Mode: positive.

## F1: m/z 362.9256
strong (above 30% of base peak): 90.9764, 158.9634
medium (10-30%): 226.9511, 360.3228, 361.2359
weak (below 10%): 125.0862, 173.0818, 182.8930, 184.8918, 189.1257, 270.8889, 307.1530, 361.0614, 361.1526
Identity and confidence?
Likely inorganic or metal-containing ion. RT 6.8 min.

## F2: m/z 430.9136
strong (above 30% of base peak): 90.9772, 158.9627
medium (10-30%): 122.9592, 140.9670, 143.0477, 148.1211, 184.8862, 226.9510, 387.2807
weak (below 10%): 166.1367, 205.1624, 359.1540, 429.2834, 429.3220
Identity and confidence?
Reads as salt cluster ion (C6H6O12Na7+). RT 6.6 min.

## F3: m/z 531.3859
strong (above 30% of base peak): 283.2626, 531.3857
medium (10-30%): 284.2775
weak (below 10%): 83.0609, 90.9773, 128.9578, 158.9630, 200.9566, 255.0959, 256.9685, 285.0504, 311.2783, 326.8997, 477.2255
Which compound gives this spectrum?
Low-mass fragments fit 83.0609 C4H7N2+. No confident formula. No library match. RT 6.8 min.

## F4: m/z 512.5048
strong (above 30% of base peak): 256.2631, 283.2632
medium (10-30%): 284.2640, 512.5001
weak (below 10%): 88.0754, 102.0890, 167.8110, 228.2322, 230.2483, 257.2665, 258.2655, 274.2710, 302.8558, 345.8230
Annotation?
The ion is C32H66NO3+. A better scan would help confirm this. RT 6.7 min.
Annotated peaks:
  512.5001 = C32H66NO3+ (precursor)
  283.2632 = C18H35O2+
  256.2631 = C16H34NO+
  230.2483 = C14H32NO+
  228.2322 = C14H30NO+
  88.0754 = C4H10NO+

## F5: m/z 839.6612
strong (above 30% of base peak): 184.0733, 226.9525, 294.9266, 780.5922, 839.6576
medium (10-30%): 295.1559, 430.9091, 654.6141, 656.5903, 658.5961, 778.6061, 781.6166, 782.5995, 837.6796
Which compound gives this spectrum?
Tentative composition C48H92N2O7P+. A better scan would help confirm this. RT 6.5 min.

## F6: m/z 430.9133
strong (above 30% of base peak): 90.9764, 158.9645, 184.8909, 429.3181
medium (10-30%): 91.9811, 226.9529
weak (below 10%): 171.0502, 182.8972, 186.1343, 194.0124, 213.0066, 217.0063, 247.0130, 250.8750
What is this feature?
Likely inorganic or metal-containing ion. RT 6.7 min.

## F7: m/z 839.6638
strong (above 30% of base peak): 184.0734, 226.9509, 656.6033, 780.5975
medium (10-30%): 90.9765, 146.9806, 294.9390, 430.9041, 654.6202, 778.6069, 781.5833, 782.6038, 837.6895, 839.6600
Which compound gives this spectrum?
Tentatively the lipid PC O-40:5 (C48H88NO7P, [M+NH4]+). RT 6.7 min.

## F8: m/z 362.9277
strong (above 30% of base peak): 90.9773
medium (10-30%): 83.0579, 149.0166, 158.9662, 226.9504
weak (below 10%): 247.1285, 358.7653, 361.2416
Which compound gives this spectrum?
Likely inorganic or metal-containing ion. RT 6.5 min.

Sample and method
Acquired on: maXis
Study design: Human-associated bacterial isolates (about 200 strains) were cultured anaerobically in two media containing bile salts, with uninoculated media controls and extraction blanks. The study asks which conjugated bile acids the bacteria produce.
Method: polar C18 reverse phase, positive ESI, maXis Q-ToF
Extract: methanol
Run type: medium control
Medium: fecal culture medium with bile salts
Time: 72 h anaerobic incubation
Strain: Prevotella bivia DNF00188
Dataset: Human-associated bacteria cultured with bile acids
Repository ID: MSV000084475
